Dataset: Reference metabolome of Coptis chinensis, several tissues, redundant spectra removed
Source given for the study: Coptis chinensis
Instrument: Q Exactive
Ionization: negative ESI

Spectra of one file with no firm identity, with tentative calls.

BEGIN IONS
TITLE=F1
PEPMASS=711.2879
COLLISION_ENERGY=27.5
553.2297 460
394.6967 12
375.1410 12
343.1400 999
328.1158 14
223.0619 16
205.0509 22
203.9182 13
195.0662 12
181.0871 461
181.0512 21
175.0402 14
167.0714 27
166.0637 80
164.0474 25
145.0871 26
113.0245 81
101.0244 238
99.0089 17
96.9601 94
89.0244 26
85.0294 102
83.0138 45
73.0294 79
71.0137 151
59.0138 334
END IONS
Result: Tentative composition C34H47O16-. (p = 0.80).
Peaks: 59.0138 = C2H3O2-; 71.0137 = C3H3O2-; 73.0294 = C3H5O2-; 83.0138 = C4H3O2-; 85.0294 = C4H5O2-; 101.0244 = C4H5O3-; 113.0245 = C5H5O3-; 181.0871 = C10H13O3-; 343.1400 = C16H23O8-; 553.2297 = C27H37O12-
Structure candidates for C34H48O16 [M-H]-, most likely first: Nomilinic acid glycoside, CC(=O)OC(CC(=O)O)C1(C)C(C(C)(C)O)CC(=O)C2(C)C1CCC(C)(C(OC1OC(CO)C(O)C(O)C1O)c1ccoc1)C21OC1C(=O)O 0.18; other 0.82

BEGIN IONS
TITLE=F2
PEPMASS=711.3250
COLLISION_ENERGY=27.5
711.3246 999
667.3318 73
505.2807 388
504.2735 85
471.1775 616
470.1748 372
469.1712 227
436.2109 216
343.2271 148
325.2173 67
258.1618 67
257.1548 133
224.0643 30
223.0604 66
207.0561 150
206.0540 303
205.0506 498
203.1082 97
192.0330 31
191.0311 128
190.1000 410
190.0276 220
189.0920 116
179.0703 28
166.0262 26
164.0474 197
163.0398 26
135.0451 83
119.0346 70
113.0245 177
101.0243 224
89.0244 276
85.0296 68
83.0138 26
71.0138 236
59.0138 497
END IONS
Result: By mass alone: 113.0245 C5H5O3-, 101.0243 C4H5O3-, 89.0244 C3H5O3-, 85.0296 C4H5O2-, 71.0138 C3H3O2-, 59.0138 C2H3O2-. Often a marker: 113.0245 (hexuronic acid or hexose fragment), 89.0244 (lactate); isomers are possible.

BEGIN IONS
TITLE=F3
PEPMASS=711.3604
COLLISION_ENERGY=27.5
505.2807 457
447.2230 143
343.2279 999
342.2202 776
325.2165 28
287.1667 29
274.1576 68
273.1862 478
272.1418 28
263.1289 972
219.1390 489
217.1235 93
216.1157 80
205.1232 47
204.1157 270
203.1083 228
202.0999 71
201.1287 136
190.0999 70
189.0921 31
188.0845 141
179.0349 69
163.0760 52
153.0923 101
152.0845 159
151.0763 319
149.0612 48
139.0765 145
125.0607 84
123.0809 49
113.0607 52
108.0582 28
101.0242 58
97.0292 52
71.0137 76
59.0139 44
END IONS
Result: Tentative composition C36H55O14-. (p = 0.87).
Peaks: 59.0139 = C2H3O2-; 71.0137 = C3H3O2-; 97.0292 = C5H5O2-; 101.0242 = C4H5O3-; 113.0607 = C6H9O2-; 123.0809 = C8H11O-; 125.0607 = C7H9O2-; 139.0765 = C8H11O2-; 149.0612 = C9H9O2-; 151.0763 = C9H11O2-; 152.0845 = C9H12O2-•; 153.0923 = C9H13O2-; 163.0760 = C10H11O2-; 179.0349 = C9H7O4-; 188.0845 = C12H12O2-•; 201.1287 = C14H17O-; 203.1083 = C13H15O2-; 204.1157 = C13H16O2-•; 205.1232 = C13H17O2-; 217.1235 = C14H17O2-; 219.1390 = C14H19O2-; 263.1289 = C15H19O4-; 273.1862 = C18H25O2-; 342.2202 = C22H30O3-•; 343.2279 = C22H31O3-; 447.2230 = C21H35O10-; 505.2807 = C28H41O8-
Structure candidates for C36H56O14 [M-H]-, most likely first: digitalin, COC1C(O)C(OC2CCC3(C)C(CCC4C3CCC3(C)C(C5=CC(=O)OC5)C(O)CC43O)C2)OC(C)C1OC1OC(CO)C(O)C(O)C1O 0.32; other 0.68

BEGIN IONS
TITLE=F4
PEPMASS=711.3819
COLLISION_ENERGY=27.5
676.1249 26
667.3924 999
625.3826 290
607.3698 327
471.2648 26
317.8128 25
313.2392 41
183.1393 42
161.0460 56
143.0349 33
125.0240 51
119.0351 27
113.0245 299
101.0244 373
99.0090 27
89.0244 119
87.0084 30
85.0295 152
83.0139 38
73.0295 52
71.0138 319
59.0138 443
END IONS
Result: Ion C33H59O16-, likely [M-H]- of C33H60O16; structure open. (p = 0.89).
Peaks: 59.0138 = C2H3O2-; 71.0138 = C3H3O2-; 73.0295 = C3H5O2-; 85.0295 = C4H5O2-; 89.0244 = C3H5O3-; 101.0244 = C4H5O3-; 113.0245 = C5H5O3-; 125.0240 = C6H5O3-; 161.0460 = C6H9O5-; 183.1393 = C11H19O2-; 313.2392 = C18H33O4-; 607.3698 = C30H55O12-; 625.3826 = C30H57O13-; 667.3924 = C32H59O14-

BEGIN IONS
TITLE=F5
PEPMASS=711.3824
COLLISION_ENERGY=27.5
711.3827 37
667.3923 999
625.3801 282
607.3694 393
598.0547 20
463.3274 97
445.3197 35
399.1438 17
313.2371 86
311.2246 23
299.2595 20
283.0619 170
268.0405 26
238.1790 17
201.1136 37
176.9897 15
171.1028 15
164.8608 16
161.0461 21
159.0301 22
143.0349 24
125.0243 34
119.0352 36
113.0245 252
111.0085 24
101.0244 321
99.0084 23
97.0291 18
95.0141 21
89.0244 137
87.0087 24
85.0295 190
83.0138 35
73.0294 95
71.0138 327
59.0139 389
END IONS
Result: Ion C33H59O16-, likely [M-H]- of C33H60O16; structure open. (p = 0.88).
Peaks: 59.0139 = C2H3O2-; 71.0138 = C3H3O2-; 73.0294 = C3H5O2-; 85.0295 = C4H5O2-; 89.0244 = C3H5O3-; 101.0244 = C4H5O3-; 113.0245 = C5H5O3-; 283.0619 = C16H11O5-; 463.3274 = C24H47O8-; 607.3694 = C30H55O12-; 625.3801 = C30H57O13-; 667.3923 = C32H59O14-; 711.3827 = precursor

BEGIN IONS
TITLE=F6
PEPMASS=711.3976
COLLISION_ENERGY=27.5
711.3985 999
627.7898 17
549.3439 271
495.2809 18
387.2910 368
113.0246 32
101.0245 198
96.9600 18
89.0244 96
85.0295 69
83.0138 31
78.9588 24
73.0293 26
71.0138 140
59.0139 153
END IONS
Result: Tentative composition C37H59O13-. (p = 0.81).
Peaks: 59.0139 = C2H3O2-; 71.0138 = C3H3O2-; 73.0293 = C3H5O2-; 83.0138 = C4H3O2-; 85.0295 = C4H5O2-; 89.0244 = C3H5O3-; 101.0245 = C4H5O3-; 113.0246 = C5H5O3-; 387.2910 = C25H39O3-; 495.2809 = C23H43O11-; 549.3439 = C31H49O8-; 711.3985 = precursor

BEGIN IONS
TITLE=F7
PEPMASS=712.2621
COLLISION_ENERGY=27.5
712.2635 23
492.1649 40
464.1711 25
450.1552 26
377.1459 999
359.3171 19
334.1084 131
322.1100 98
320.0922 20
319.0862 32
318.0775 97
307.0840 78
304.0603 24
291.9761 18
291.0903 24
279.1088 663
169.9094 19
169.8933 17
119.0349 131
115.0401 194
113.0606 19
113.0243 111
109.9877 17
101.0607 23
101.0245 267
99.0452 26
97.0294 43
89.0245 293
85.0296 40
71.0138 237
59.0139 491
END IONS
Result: By mass alone: 115.0401 C5H7O3-, 113.0243 C5H5O3-, 101.0245 C4H5O3-, 89.0245 C3H5O3-, 71.0138 C3H3O2-, 59.0139 C2H3O2-. Often a marker: 89.0245 (lactate); isomers are possible. Formula candidates: C36H42NO14- 0.32.

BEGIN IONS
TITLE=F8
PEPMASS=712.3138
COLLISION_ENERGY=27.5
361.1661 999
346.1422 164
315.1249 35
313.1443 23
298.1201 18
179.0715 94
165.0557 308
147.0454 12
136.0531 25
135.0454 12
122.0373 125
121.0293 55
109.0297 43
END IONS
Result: Formula candidates: C41H46NO10- 0.30.

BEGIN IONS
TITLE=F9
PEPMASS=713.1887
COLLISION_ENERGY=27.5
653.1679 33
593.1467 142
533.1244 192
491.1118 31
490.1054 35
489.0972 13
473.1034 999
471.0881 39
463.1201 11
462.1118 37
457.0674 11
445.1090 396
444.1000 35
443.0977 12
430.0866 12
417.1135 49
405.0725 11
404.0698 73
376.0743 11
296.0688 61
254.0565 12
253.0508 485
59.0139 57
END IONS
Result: Mass differences fit C6H12O6 to 533.1244. Formula candidates: C38H33O14- 0.60. If right, neutral C38H34O14, [M-H]-. Under C38H33O14-: main product ions: 593.1467 C34H25O10-, 533.1244 C32H21O8-, 473.1034 C30H17O6-, 445.1090 C29H17O5-, 417.1135 C28H17O4-, 253.0508 C15H9O4-, 59.0139 C2H3O2-.

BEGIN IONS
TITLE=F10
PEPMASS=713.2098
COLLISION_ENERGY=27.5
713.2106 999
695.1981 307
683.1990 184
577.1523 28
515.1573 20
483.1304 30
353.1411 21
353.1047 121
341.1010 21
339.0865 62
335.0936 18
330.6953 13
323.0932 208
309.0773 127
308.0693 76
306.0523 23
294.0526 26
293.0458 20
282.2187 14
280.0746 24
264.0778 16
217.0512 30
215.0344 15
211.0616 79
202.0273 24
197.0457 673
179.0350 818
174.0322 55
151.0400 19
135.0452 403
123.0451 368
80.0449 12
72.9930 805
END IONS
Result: Ion C35H37O16-, likely [M-H]- of C35H38O16; structure open. (p = 0.73).
Peaks: 72.9930 = C2HO3-; 123.0451 = C7H7O2-; 135.0452 = C8H7O2-; 179.0350 = C9H7O4-; 197.0457 = C9H9O5-; 211.0616 = C10H11O5-; 309.0773 = C18H13O5-; 323.0932 = C19H15O5-; 339.0865 = C19H15O6-; 353.1047 = C20H17O6-; 683.1990 = C34H35O15-; 695.1981 = C35H35O15-; 713.2106 = precursor

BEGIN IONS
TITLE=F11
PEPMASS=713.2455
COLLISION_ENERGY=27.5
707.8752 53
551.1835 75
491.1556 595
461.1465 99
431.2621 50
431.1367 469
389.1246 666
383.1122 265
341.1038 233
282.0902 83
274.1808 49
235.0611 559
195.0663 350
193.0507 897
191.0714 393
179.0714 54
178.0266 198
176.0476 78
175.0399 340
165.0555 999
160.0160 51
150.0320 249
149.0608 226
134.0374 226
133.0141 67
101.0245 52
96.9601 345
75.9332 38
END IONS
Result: Ion C36H41O15-, likely [M-H]- of C36H42O15; structure open. (p = 0.70).
Peaks: 101.0245 = C4H5O3-; 133.0141 = C4H5O5-; 134.0374 = C8H6O2-•; 149.0608 = C9H9O2-; 150.0320 = C8H6O3-•; 165.0555 = C9H9O3-; 175.0399 = C10H7O3-; 178.0266 = C9H6O4-•; 179.0714 = C10H11O3-; 191.0714 = C11H11O3-; 193.0507 = C10H9O4-; 195.0663 = C10H11O4-; 235.0611 = C12H11O5-; 341.1038 = C19H17O6-; 389.1246 = C20H21O8-; 431.1367 = C22H23O9-; 461.1465 = C23H25O10-; 491.1556 = C24H27O11-

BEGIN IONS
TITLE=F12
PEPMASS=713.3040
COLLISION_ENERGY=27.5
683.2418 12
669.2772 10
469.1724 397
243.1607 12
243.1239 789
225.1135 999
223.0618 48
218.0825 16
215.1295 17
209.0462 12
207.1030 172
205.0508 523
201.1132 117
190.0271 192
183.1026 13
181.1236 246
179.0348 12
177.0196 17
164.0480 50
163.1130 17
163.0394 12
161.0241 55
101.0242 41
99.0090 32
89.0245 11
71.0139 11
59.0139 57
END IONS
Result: Formula candidates: C34H49O16- 0.69. If right, neutral C34H50O16, [M-H]-. Under C34H49O16-: peaks explained: 469.1724 C22H29O11-, 243.1239 C12H19O5-, 225.1135 C12H17O4-, 223.0618 C11H11O5-, 207.1030 C12H15O3-, 205.0508 C11H9O4-, 201.1132 C10H17O4-, 181.1236 C11H17O2-, 161.0241 C9H5O3-, 101.0242 C4H5O3-, 59.0139 C2H3O2-.

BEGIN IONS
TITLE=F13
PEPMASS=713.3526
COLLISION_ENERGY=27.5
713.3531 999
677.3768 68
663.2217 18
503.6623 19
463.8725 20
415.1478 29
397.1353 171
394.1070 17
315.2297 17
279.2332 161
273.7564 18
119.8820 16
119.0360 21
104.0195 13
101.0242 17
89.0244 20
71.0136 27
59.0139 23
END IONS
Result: Mass differences fit HCl to 677.3768. By mass alone: 101.0242 C4H5O3-, 89.0244 C3H5O3-, 71.0136 C3H3O2-, 59.0139 C2H3O2-.

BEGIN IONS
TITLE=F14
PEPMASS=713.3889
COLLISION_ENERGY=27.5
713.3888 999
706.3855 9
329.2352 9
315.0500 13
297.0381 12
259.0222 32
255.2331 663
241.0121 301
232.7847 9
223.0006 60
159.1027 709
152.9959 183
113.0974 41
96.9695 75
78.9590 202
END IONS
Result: Formula candidates: C33H62O14P- 0.81. If right, neutral C33H63O14P, [M-H]-. Under C33H62O14P-: peaks explained: 259.0222 C6H12O9P-, 255.2331 C16H31O2-, 241.0121 C6H10O8P-, 223.0006 C6H8O7P-, 159.1027 C8H15O3-, 152.9959 C3H6O5P-, 113.0974 C7H13O-, 96.9695 H2O4P-, 78.9590 O3P-.

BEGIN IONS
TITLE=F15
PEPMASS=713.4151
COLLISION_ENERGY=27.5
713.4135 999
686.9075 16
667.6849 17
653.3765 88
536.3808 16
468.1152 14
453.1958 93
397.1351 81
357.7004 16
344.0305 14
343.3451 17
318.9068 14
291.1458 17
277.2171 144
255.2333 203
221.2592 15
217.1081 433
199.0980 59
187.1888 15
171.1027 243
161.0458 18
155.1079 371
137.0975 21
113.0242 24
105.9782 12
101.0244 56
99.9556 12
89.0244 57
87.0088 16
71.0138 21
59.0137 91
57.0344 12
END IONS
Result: By mass alone: 171.1027 C9H15O3-, 155.1079 C9H15O2-, 113.0242 C5H5O3-, 101.0244 C4H5O3-, 89.0244 C3H5O3-, 59.0137 C2H3O2-.

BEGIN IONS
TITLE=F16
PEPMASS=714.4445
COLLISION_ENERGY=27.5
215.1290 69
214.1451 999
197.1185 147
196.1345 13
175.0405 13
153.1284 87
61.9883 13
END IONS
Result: Tentative composition C38H60N5O8-. (p = 0.51).
Peaks: 153.1284 = C10H17O-; 197.1185 = C11H17O3-; 214.1451 = C11H20NO3-; 215.1290 = C11H19O4-
